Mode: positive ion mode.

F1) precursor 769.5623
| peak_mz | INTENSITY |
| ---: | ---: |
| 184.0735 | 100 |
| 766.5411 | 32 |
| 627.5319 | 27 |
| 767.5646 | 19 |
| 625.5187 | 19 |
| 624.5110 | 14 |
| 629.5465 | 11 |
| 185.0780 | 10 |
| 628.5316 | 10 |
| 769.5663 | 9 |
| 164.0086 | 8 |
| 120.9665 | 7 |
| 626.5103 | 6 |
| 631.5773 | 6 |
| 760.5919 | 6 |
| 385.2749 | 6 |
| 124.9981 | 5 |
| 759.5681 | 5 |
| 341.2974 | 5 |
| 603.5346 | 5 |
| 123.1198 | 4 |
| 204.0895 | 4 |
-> Tentatively the lipid SM 36:1;O2 (C41H83N2O6P, [M+K]+). This ion alone may not settle the call. RT = 12.4 min.
Annotated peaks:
m/z 124.9981 C4HN2O3+
m/z 769.5663 C41H83KN2O6P+ (precursor)

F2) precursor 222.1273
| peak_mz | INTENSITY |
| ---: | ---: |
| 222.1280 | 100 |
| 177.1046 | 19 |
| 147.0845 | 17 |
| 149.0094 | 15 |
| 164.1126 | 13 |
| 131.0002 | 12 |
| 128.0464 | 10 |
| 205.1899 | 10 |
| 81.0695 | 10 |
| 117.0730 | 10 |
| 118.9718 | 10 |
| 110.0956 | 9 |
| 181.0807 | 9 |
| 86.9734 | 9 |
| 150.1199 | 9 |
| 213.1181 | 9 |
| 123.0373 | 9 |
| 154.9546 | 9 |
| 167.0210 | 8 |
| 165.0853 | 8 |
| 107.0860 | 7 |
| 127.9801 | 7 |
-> Tentative composition C16H16N+. May be an in-source fragment. RT = 9.0 min

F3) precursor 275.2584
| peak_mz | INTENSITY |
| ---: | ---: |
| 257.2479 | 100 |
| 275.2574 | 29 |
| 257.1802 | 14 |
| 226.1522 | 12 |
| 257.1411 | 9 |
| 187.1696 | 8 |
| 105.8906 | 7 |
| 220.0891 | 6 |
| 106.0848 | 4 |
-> Tentative composition C16H35O3+. May be an in-source fragment. RT = 10.0 min.
Annotated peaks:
m/z 187.1696 C11H23O2+
m/z 257.2479 C16H33O2+
m/z 275.2574 C16H35O3+ (precursor)

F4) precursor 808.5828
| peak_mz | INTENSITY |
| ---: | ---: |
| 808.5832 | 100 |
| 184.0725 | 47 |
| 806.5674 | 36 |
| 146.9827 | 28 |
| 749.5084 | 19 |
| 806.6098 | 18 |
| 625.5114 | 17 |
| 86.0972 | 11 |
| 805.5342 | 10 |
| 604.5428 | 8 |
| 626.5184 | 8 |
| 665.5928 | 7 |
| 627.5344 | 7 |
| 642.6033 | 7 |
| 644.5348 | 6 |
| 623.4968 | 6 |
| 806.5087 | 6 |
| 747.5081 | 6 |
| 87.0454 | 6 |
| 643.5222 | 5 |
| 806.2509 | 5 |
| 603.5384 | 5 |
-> Tentative composition C44H84NNaO8P+. Class: Glycerophospholipids. RT = 13.7 min.
Annotated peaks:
m/z 86.0972 C5H12N+
m/z 603.5384 C42H69NO+•
m/z 627.5344 C41H71O4+
m/z 642.6033 C39H80NO5+
m/z 643.5222 C41H72O3P+
m/z 644.5348 C35H76NNaO5P+
m/z 749.5084 C41H75NaO8P+
m/z 808.5832 C44H84NNaO8P+ (precursor)

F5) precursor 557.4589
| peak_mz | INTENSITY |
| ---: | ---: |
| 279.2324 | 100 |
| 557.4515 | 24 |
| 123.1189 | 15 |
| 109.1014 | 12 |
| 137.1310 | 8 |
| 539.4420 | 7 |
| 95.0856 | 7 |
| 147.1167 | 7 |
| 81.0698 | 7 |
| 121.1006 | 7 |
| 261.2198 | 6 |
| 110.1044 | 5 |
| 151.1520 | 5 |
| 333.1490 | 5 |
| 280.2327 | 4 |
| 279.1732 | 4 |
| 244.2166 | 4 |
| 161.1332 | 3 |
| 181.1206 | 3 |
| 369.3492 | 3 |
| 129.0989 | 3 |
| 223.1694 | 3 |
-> Possibly a dimer of the ion at 279.2324. Low-mass fragments fit 147.1167 C11H15+, 109.1014 C8H13+, 95.0856 C7H11+, 81.0698 C6H9+. RT = 8.9 min

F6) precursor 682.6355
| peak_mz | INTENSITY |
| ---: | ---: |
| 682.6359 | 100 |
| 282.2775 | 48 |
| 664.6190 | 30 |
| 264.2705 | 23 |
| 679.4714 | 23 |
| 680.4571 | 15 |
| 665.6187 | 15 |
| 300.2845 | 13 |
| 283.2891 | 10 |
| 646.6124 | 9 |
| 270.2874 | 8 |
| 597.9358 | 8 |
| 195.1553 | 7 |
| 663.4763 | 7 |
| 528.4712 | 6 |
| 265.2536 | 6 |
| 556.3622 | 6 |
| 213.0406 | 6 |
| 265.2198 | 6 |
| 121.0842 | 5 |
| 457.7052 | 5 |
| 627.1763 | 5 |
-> The ion is C42H84NO5+. RT = 13.2 min

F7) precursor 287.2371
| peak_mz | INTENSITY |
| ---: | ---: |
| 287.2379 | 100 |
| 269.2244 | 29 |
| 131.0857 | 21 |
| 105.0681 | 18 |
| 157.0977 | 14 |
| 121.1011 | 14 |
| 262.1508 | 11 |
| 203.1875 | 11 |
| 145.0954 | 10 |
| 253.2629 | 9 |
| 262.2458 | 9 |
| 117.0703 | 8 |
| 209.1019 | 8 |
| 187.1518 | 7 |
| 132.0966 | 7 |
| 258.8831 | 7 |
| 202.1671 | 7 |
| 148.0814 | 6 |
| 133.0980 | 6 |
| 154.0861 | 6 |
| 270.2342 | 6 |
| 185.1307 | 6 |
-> The ion is C20H31O+. RT = 9.4 min

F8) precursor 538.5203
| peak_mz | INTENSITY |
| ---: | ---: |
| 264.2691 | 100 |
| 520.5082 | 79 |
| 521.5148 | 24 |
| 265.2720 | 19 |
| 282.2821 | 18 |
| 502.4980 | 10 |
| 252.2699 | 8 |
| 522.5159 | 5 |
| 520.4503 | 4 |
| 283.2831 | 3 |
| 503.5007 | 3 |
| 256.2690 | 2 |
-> Tentatively the lipid Cer 34:1;O2 (C34H67NO3, [M+H]+). This ion alone may not settle the call. RT = 13.6 min.
Annotated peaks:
m/z 264.2691 C18H34N+
m/z 502.4980 C34H64NO+
m/z 520.5082 C34H66NO2+

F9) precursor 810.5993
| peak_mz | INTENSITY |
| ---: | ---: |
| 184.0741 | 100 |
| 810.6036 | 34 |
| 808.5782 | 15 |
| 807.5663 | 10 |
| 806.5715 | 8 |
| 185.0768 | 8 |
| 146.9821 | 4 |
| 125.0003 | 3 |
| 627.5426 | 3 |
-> Ion C46H85NO8P+, likely [M+H]+ of C46H84NO8P; structure open. Class: Glycerophospholipids. This scan alone may not settle the call. RT = 9.8 min.
Annotated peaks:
m/z 184.0741 C5H15NO4P+
m/z 810.6036 C46H85NO8P+ (precursor)

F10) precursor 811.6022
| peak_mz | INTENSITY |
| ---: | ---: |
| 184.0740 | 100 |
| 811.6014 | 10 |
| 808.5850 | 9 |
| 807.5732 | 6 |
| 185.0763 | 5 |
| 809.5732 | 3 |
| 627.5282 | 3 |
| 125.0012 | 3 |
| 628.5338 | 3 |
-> Tentatively the lipid PC 38:4 (C46H84NO8P, [M+H]+). What was isolated is the M+1 isotope of that ion. RT = 10.6 min

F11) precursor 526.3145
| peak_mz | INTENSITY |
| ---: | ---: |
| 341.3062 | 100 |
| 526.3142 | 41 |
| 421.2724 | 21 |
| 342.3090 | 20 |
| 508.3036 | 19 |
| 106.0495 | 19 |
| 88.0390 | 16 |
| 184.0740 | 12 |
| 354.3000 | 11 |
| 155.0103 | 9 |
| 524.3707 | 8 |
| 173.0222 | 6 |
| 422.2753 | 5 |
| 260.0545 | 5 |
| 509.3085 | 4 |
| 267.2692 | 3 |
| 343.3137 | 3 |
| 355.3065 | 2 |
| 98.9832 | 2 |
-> The ion is C24H49NO9P+. RT = 8.1 min

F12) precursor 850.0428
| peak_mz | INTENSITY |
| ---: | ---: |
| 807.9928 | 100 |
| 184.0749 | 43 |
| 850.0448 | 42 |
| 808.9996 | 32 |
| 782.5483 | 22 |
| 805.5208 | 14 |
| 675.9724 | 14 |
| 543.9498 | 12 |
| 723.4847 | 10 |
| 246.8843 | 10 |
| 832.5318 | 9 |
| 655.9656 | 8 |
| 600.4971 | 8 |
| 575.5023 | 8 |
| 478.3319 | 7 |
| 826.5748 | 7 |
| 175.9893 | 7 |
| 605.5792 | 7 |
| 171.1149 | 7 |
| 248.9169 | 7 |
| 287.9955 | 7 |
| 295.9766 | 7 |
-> Losses from the precursor: C3H6 to 807.9928. RT = 11.9 min

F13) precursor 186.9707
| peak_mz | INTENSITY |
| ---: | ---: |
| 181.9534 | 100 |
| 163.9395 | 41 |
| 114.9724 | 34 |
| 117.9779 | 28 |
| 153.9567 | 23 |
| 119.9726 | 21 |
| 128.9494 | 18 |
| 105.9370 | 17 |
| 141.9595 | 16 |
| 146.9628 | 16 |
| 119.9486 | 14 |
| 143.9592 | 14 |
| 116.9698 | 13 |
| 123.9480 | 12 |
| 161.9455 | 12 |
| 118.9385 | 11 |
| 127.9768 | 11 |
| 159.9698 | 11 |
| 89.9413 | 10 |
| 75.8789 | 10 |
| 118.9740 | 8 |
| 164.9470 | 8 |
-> Reads as inorganic or metal-containing ion. RT = 15.0 min

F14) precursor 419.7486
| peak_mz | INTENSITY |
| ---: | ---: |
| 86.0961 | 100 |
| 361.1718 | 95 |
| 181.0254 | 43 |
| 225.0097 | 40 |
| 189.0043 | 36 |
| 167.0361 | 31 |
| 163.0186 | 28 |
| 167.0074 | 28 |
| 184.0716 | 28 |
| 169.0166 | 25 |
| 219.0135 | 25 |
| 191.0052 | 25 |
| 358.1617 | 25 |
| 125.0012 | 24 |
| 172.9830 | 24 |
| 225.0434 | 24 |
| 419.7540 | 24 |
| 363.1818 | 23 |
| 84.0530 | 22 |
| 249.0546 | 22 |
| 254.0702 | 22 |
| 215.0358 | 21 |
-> Low-mass fragments fit 86.0961 C5H12N+. RT = 11.5 min

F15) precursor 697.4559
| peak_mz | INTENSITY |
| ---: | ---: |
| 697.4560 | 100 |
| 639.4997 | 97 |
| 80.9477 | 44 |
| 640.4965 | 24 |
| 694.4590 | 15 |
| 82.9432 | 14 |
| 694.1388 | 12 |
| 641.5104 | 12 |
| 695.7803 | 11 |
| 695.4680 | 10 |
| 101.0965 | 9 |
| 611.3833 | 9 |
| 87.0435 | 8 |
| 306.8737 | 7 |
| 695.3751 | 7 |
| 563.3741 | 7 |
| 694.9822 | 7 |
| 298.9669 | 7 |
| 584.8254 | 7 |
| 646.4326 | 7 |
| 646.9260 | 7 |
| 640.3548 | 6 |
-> Low-mass fragments fit 101.0965 C6H13O+, 87.0435 C4H7O2+. RT = 14.1 min

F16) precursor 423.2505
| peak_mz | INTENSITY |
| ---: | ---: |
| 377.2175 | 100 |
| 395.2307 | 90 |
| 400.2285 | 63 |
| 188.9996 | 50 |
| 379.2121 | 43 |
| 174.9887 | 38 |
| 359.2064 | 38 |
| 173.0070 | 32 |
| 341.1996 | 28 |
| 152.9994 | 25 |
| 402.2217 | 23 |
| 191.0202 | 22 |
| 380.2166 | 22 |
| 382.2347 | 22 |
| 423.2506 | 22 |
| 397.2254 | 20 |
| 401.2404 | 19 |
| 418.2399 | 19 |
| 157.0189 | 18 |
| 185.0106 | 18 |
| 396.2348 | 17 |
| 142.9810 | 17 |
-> Unassigned. RT = 11.0 min

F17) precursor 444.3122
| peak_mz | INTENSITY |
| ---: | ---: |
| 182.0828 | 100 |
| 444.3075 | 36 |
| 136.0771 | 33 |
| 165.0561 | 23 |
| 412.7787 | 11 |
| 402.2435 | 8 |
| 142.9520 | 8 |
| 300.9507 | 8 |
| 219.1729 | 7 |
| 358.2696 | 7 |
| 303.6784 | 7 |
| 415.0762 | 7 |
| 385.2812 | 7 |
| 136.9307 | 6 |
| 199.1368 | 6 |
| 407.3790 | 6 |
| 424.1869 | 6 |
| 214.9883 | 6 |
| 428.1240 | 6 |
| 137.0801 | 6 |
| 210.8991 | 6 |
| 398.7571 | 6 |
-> Tentative composition C27H42NO4+. RT = 8.4 min

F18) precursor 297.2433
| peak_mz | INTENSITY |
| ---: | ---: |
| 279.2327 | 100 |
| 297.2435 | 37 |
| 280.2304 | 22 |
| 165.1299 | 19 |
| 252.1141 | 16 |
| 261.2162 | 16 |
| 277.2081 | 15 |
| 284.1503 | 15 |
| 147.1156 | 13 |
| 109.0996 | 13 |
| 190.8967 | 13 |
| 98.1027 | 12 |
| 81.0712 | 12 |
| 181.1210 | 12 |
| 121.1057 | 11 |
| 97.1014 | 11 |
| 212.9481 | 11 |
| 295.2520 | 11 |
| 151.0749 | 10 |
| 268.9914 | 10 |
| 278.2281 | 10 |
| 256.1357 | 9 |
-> Tentative composition C18H33O3+. RT = 7.8 min

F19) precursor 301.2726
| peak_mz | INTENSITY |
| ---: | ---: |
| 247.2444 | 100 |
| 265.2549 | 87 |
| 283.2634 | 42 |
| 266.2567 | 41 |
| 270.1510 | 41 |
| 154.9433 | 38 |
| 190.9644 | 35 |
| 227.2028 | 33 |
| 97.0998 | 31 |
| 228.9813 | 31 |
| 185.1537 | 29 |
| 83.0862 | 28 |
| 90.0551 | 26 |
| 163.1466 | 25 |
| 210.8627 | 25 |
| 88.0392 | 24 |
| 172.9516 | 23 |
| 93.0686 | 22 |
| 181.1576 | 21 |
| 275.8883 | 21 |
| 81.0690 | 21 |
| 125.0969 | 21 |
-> Low-mass fragments fit 90.0551 C3H8NO2+, 88.0392 C3H6NO2+. RT = 7.9 min

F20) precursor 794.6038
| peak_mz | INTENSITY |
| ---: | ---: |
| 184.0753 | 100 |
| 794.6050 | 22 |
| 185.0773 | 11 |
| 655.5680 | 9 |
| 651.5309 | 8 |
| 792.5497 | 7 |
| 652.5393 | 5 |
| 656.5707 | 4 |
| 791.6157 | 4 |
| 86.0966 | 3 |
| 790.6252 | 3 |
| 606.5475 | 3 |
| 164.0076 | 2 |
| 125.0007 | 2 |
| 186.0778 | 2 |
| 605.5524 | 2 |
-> Likely the lipid PC O-38:5 (C46H84NO7P, [M+H]+). RT = 10.5 min.
Annotated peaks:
m/z 184.0753 C12H10NO+
m/z 651.5309 C36H76O7P+
m/z 655.5680 C43H75O4+
m/z 794.6050 C46H85NO7P+ (precursor)

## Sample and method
Species: Mus musculus
Mass spectrometer: maXis
Sample metadata: material: small intestine; treatment: control with PIC
Dataset: CalTech murine model autism study
